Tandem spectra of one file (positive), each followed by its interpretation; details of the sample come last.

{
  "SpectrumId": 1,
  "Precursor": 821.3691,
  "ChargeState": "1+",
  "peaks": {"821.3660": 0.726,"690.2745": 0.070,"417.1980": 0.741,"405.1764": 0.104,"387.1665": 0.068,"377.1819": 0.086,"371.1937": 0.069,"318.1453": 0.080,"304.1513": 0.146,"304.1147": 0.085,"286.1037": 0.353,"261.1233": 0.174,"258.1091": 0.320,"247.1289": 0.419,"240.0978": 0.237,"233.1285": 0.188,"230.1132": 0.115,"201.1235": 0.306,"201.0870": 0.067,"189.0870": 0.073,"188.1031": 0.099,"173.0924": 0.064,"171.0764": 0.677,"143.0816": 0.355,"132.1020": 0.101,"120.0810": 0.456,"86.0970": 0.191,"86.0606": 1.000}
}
Fragments with one fitting formula: 173.0924 C7H13N2O3+, 171.0764 C7H11N2O3+, 143.0816 C6H11N2O2+, 132.1020 C6H14NO2+, 120.0810 C8H10N+, 86.0970 C5H12N+, 86.0606 C4H8NO+. Commonly read as 120.0810 (phenylalanine immonium), 86.0970 (leucine or isoleucine immonium), though other structures fit. Observed at 3.0 min.

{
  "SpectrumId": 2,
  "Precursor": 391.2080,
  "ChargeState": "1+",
  "peaks": {"391.2071": [0.417, "C17H31N2O8+ (precursor)"],"373.1958": [0.086, "C17H29N2O7+ loss of H2O"],"355.1865": [1.000, "C17H27N2O6+ loss of 2 H2O"],"307.1653": [0.062, "C16H23N2O4+ loss of CH8O4"],"271.1652": [0.422, "C13H23N2O4+ loss of C4H8O4"],"258.1338": [0.048, "C12H20NO5+ loss of C5H11NO3"],"232.1182": [0.126, "C10H18NO5+ loss of C7H13NO3"],"229.1546": [0.230, "C11H21N2O3+ loss of C6H10O5"],"229.1197": [0.069, "C10H17N2O4+ loss of C7H14O4"],"214.1076": [0.074, "C10H16NO4+ loss of C7H15NO4"],"196.0969": [0.113, "C10H14NO3+ loss of C7H17NO5"],"183.1130": [0.058, "C9H15N2O2+"],"174.1126": [0.053, "C8H16NO3+"],"155.0815": [0.046, "C7H11N2O2+"],"132.1021": [0.054, "C6H14NO2+"],"132.0658": [0.084, "C5H10NO3+"],"127.0868": [0.052, "C6H11N2O+"],"112.0761": [0.454, "C6H10NO+"],"86.0970": [0.055, "C5H12N+"],"86.0606": [0.061, "C4H8NO+"],"84.0814": [0.077, "C5H10N+"],"81.0341": [0.106, "C5H5O+"]}
}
Likely formula C17H30N2O8 ([M+H]+, ion C17H31N2O8+). Confidence 0.87. Observed at 1.6 min.

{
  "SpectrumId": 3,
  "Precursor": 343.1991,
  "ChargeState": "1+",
  "peaks": {"343.1989": [0.227, "C15H27N4O5+ (precursor)"],"297.1922": [0.087, "C14H25N4O3+ loss of CH2O2"],"230.1136": [1.000, "C9H16N3O4+ loss of C6H11NO"],"227.1387": [0.043, "C11H19N2O3+ loss of C4H8N2O2"],"184.1082": [0.840, "C8H14N3O2+ loss of C7H13NO3"],"86.0970": [0.520, "C5H12N+"],"84.0814": [0.068, "C5H10N+"]}
}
Best ion formula, uncertain: C15H27N4O5+. A better scan would help confirm this. Confidence 0.72. Observed at 2.1 min.

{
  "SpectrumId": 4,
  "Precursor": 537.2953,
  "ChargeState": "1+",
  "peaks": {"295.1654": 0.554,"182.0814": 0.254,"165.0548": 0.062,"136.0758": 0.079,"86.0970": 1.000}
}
Fragments with one fitting formula: 136.0758 C8H10NO+, 86.0970 C5H12N+. Commonly read as 86.0970 (leucine or isoleucine immonium), though other structures fit. Formula candidates: C31H41N2O6+ (score 0.18, explains 100%). Observed at 2.2 min.

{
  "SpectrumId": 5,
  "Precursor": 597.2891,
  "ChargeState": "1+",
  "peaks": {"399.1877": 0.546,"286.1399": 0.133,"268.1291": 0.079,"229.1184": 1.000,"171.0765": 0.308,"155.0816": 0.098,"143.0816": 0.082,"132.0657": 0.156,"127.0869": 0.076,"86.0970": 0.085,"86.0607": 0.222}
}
Fragments with one fitting formula: 171.0765 C7H11N2O3+, 155.0816 C7H11N2O2+, 143.0816 C6H11N2O2+, 132.0657 C5H10NO3+, 127.0869 C6H11N2O+, 86.0970 C5H12N+, 86.0607 C4H8NO+. Observed at 3.0 min.

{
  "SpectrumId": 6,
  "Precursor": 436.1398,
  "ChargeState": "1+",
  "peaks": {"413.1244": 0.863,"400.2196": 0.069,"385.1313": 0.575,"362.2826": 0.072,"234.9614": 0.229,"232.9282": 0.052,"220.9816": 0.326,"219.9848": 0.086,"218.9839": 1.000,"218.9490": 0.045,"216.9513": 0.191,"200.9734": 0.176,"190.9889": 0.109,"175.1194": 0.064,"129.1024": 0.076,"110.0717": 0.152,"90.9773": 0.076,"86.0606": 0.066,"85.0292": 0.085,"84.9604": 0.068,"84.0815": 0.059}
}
Fragments with one fitting formula: 129.1024 C6H13N2O+, 86.0606 C4H8NO+, 85.0292 C4H5O2+, 84.0815 C5H10N+. Observed at 0.6 min.

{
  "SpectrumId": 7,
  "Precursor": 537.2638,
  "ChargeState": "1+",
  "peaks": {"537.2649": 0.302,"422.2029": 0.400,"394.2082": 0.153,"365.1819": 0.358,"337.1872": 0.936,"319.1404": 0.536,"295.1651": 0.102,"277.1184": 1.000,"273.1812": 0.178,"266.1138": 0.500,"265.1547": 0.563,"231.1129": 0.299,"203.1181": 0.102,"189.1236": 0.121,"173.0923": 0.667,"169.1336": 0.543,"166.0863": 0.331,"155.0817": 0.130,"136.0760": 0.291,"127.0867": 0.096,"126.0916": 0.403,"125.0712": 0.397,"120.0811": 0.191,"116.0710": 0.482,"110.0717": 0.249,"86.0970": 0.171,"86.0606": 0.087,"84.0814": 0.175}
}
Fragments with one fitting formula: 173.0923 C7H13N2O3+, 155.0817 C7H11N2O2+, 136.0760 C8H10NO+, 127.0867 C6H11N2O+, 126.0916 C7H12NO+, 125.0712 C6H9N2O+, 120.0811 C8H10N+, 116.0710 C5H10NO2+, 86.0970 C5H12N+, 86.0606 C4H8NO+, 84.0814 C5H10N+. Commonly read as 136.0760 (tyrosine immonium), 120.0811 (phenylalanine immonium), 86.0970 (leucine or isoleucine immonium), though other structures fit. Formula candidates: C27H41N2O7S+ (score 0.23, explains 96%). Observed at 3.1 min.

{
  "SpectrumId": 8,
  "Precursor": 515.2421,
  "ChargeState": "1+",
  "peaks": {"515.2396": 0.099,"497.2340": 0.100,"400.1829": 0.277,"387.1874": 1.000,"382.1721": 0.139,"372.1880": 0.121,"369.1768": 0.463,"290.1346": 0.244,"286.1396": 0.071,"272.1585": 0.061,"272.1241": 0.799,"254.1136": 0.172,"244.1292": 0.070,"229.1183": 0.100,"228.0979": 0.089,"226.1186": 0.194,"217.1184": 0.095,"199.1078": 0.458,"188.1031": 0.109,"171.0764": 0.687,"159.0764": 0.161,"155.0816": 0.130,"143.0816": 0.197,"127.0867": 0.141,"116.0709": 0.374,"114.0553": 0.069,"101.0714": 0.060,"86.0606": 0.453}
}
Fragments with one fitting formula: 171.0764 C7H11N2O3+, 159.0764 C6H11N2O3+, 155.0816 C7H11N2O2+, 143.0816 C6H11N2O2+, 127.0867 C6H11N2O+, 116.0709 C5H10NO2+, 114.0553 C5H8NO2+, 101.0714 C4H9N2O+, 86.0606 C4H8NO+. Observed at 0.9 min.

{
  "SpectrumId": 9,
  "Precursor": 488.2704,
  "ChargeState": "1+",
  "peaks": {"357.2133": [0.103, "C16H29N4O5+ loss of C5H9NO3"],"339.2029": 0.532,"329.2181": [0.094, "C15H29N4O4+ loss of C6H9NO4"],"321.1924": 0.044,"318.1298": [0.054, "C12H20N3O7+ loss of C9H18N2O"],"311.2080": 0.253,"294.1815": [0.127, "C15H24N3O3+ loss of C6H14N2O5"],"293.1972": 0.047,"258.1450": [0.221, "C11H20N3O4+"],"240.1344": [1.000, "C11H18N3O3+"],"229.1547": [0.061, "C11H21N2O3+"],"197.1647": [0.054, "C11H21N2O+"],"183.1132": [0.051, "C9H15N2O2+"],"171.1129": [0.421, "C8H15N2O2+"],"159.1130": [0.222, "C7H15N2O2+"],"143.1181": [0.758, "C7H15N2O+"],"141.1024": [0.060, "C7H13N2O+"],"132.0657": [0.314, "C5H10NO3+"],"86.0970": [0.265, "C5H12N+"],"86.0607": [0.092, "C4H8NO+"],"75.0561": [0.049, "C2H7N2O+"]}
}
Likely formula C21H37N5O8 ([M+H]+, ion C21H38N5O8+). Confidence 0.81. Observed at 1.7 min.

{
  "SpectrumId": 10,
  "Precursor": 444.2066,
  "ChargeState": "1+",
  "peaks": {"444.2072": [0.280, "C18H30N5O8+ (precursor)"],"426.1981": [0.101, "C18H28N5O7+ loss of H2O"],"325.1508": [0.053, "C14H21N4O5+ loss of C4H9NO3"],"290.1345": [0.139, "C11H20N3O6+ loss of C7H10N2O2"],"286.1397": [0.100, "C12H20N3O5+ loss of C6H10N2O3"],"274.1397": [0.126, "C11H20N3O5+ loss of C7H10N2O3"],"272.1241": [0.087, "C11H18N3O5+ loss of C7H12N2O3"],"268.1291": [0.067, "C12H18N3O4+ loss of C6H12N2O4"],"256.1292": [0.043, "C11H18N3O4+ loss of C7H12N2O4"],"229.1183": [0.066, "C10H17N2O4+"],"199.1078": [0.047, "C9H15N2O3+"],"189.0870": [0.046, "C7H13N2O4+"],"171.1127": [0.048, "C8H15N2O2+"],"171.0765": [0.168, "C7H11N2O3+"],"159.0765": [0.076, "C6H11N2O3+"],"155.0816": [0.608, "C7H11N2O2+"],"143.0816": [0.082, "C6H11N2O2+"],"127.0868": [1.000, "C6H11N2O+"],"86.0606": [0.197, "C4H8NO+"]}
}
Likely formula C18H29N5O8 ([M+H]+, ion C18H30N5O8+). Confidence 0.78. Observed at 0.7 min.

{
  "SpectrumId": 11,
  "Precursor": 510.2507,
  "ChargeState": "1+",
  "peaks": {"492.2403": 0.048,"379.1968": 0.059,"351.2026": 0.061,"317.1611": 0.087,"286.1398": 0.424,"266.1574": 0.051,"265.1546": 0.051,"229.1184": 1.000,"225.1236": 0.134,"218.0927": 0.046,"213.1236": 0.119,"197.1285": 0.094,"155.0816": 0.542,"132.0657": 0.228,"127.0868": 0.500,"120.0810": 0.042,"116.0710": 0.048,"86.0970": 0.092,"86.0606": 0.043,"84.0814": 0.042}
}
Fragments with one fitting formula: 155.0816 C7H11N2O2+, 132.0657 C5H10NO3+, 127.0868 C6H11N2O+, 86.0970 C5H12N+. Observed at 3.1 min.

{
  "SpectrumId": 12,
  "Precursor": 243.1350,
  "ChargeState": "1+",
  "peaks": {"243.1383": 0.127,"225.1229": [0.044, "C11H17N2O3+ loss of H2O"],"215.1198": 0.043,"197.1286": [0.760, "C10H17N2O2+ loss of CH2O2"],"187.1231": 0.044,"141.0658": [0.078, "C6H9N2O2+ loss of C5H10O2"],"132.1021": [0.684, "C6H14NO2+ loss of C5H5NO2"],"129.0660": [0.083, "C5H9N2O2+ loss of C6H10O2"],"126.0551": [0.118, "C6H8NO2+ loss of C5H11NO2"],"98.0605": [0.180, "C5H8NO+ loss of C6H11NO3"],"86.0970": [1.000, "C5H12N+ loss of C6H7NO4"],"84.0450": [0.604, "C4H6NO+ loss of C7H13NO3"]}
}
Likely formula C11H18N2O4 ([M+H]+, ion C11H19N2O4+). Confidence 0.82. Observed at 3.1 min.
Candidates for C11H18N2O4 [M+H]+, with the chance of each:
0.07 3-(5-butan-2-yl-3,6-dioxopiperazin-2-yl)propanoic acid, CCC(C)C1NC(=O)C(CCC(=O)O)NC1=O
0.06 PyroglutamylIsoleucine, CCC(C)C(NC(=O)C1CCC(=O)N1)C(=O)O
0.05 Pyroglutamylleucine, CC(C)CC(NC(=O)C1CCC(=O)N1)C(=O)O
0.82 none of these

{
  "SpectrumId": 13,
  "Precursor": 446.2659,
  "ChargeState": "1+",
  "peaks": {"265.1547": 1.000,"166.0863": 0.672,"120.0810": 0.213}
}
Fragments with one fitting formula: 120.0810 C8H10N+. Commonly read as 120.0810 (phenylalanine immonium), though other structures fit. Formula candidates: C24H36N3O5+ (score 0.45, explains 100%). Observed at 3.1 min.

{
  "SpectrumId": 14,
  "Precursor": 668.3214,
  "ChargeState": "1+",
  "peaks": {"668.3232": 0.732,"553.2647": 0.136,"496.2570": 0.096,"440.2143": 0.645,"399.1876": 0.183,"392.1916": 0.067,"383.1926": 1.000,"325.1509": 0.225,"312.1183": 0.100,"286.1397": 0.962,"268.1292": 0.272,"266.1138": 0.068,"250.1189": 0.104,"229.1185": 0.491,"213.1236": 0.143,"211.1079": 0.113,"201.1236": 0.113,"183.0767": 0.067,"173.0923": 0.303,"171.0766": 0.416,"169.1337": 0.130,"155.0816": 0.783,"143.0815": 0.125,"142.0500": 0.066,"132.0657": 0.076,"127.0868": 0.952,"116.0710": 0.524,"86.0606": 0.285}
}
Fragments with one fitting formula: 173.0923 C7H13N2O3+, 171.0766 C7H11N2O3+, 169.1337 C9H17N2O+, 155.0816 C7H11N2O2+, 143.0815 C6H11N2O2+, 142.0500 C6H8NO3+, 132.0657 C5H10NO3+, 127.0868 C6H11N2O+, 116.0710 C5H10NO2+, 86.0606 C4H8NO+. Observed at 1.5 min.

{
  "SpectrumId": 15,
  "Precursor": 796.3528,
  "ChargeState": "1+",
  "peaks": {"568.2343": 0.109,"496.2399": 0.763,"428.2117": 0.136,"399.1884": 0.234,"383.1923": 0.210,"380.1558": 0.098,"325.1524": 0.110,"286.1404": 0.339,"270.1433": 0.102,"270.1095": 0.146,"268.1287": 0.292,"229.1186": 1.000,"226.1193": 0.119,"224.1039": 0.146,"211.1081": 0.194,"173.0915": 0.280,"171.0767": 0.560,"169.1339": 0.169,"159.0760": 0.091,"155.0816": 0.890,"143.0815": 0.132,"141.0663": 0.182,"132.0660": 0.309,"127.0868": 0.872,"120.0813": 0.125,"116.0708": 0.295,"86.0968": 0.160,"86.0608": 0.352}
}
Fragments with one fitting formula: 173.0915 C7H13N2O3+, 171.0767 C7H11N2O3+, 169.1339 C9H17N2O+, 159.0760 C6H11N2O3+, 155.0816 C7H11N2O2+, 143.0815 C6H11N2O2+, 141.0663 C6H9N2O2+, 132.0660 C5H10NO3+, 127.0868 C6H11N2O+, 120.0813 C8H10N+, 116.0708 C5H10NO2+, 86.0968 C5H12N+, 86.0608 C4H8NO+. Commonly read as 86.0968 (leucine or isoleucine immonium), though other structures fit. Observed at 0.4 min.

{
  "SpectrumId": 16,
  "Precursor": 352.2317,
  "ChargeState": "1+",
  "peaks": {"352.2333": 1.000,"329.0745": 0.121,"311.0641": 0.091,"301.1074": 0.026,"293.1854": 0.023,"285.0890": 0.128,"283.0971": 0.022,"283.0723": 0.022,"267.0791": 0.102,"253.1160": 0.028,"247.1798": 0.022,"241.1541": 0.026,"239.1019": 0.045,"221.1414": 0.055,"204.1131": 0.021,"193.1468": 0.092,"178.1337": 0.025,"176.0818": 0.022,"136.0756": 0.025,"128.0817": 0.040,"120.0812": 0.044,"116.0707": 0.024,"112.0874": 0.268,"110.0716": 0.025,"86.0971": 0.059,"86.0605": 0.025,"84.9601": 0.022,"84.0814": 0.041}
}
Fragments with one fitting formula: 128.0817 C5H10N3O+, 120.0812 C8H10N+, 116.0707 C5H10NO2+, 86.0971 C5H12N+, 86.0605 C4H8NO+, 84.0814 C5H10N+. Commonly read as 120.0812 (phenylalanine immonium), 86.0971 (leucine or isoleucine immonium), 84.0814 (lysine or pipecolate immonium), though other structures fit. Observed at 0.4 min.

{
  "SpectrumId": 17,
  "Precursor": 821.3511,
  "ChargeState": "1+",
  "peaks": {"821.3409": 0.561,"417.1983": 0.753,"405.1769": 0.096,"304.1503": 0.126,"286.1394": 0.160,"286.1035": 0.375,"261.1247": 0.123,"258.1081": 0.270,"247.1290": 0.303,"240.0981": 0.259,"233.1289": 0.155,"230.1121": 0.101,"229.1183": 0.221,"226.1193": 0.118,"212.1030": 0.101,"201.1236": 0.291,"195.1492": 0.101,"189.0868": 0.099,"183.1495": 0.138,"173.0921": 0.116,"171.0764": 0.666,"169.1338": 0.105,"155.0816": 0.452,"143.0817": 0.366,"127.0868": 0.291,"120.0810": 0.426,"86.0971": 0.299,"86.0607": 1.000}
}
Fragments with one fitting formula: 173.0921 C7H13N2O3+, 171.0764 C7H11N2O3+, 169.1338 C9H17N2O+, 155.0816 C7H11N2O2+, 143.0817 C6H11N2O2+, 127.0868 C6H11N2O+, 120.0810 C8H10N+, 86.0971 C5H12N+, 86.0607 C4H8NO+. Commonly read as 120.0810 (phenylalanine immonium), 86.0971 (leucine or isoleucine immonium), though other structures fit. Observed at 3.1 min.

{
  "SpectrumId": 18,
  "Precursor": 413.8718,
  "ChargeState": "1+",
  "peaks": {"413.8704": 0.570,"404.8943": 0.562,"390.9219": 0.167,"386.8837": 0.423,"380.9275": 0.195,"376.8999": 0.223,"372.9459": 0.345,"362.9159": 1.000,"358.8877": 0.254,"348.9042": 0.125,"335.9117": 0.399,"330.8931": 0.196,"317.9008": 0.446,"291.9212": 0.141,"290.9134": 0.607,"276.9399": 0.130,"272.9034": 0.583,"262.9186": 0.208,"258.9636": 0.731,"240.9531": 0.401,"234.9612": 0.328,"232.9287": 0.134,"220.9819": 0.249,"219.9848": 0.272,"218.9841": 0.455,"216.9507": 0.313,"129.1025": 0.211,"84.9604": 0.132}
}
Reads as inorganic or metal-containing ion. Confidence 0.80. Observed at 0.6 min.

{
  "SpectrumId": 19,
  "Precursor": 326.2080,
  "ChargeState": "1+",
  "peaks": {"326.2097": [0.119, "C16H28N3O4+ (precursor)"],"308.2080": 0.173,"213.1234": [1.000, "C10H17N2O3+ loss of C6H11NO"],"211.1441": [0.309, "C11H19N2O2+ loss of C5H9NO2"],"197.1287": [0.041, "C10H17N2O2+ loss of C6H11NO2"],"183.1493": [0.237, "C10H19N2O+ loss of C6H9NO3"],"132.0657": [0.051, "C5H10NO3+ loss of C11H18N2O"],"116.0709": [0.177, "C5H10NO2+"],"98.0605": [0.058, "C5H8NO+"],"86.0970": [0.180, "C5H12N+"],"84.0814": [0.050, "C5H10N+"]}
}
Tentatively Ile-Pro-Pro, CCC(C)C(N)C(=O)N1CCCC1C(=O)N1CCCC1C(=O)O or a related isomer (C16H27N3O4, [M+H]+). Confidence 0.51. Observed at 1.2 min.
Candidates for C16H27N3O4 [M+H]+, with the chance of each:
0.24 Ile-Pro-Pro, CCC(C)C(N)C(=O)N1CCCC1C(=O)N1CCCC1C(=O)O
0.22 Leu-Pro-Pro, CC(C)CC(N)C(=O)N1CCCC1C(=O)N1CCCC1C(=O)O
0.54 none of these

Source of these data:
Organism: Alteromonas
MS platform: Q Exactive
Method: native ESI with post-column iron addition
Genotype: wild type
Medium: iron-supplemented medium
Extract: PPL SPE, not acidified
Data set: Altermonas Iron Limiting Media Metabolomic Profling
